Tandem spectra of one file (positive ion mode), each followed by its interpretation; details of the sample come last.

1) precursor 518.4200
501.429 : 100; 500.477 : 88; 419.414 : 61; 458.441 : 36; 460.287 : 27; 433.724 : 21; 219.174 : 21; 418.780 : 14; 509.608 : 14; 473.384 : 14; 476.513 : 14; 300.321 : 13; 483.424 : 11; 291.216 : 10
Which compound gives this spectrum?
Ion formula probably C32H56NO4+. tR 39.2 min.

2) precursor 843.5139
505.288 : 100 "C23H47NaO8P+"; 459.261 : 29; 825.559 : 11; 407.260 : 10 "C27H35O3+"; 339.260 : 3
Annotation?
Ion formula probably C46H77NaO10P+. tR 39.6 min.

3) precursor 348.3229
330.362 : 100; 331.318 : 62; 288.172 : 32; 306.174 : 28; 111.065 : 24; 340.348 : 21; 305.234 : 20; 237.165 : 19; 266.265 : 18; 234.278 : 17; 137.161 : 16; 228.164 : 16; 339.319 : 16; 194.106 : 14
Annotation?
Unknown. tR 38.9 min.

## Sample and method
Species: Homo sapiens
Acquired on: LTQ Orbitrap Velos
Preparation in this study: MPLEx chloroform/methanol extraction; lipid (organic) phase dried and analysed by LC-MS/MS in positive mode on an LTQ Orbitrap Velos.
Material: Calu-3 2B4 cells
Treatment: MERS-CoV delta16 mutant infection
Method: lipidomics, positive mode
Time: 0 hours
Study: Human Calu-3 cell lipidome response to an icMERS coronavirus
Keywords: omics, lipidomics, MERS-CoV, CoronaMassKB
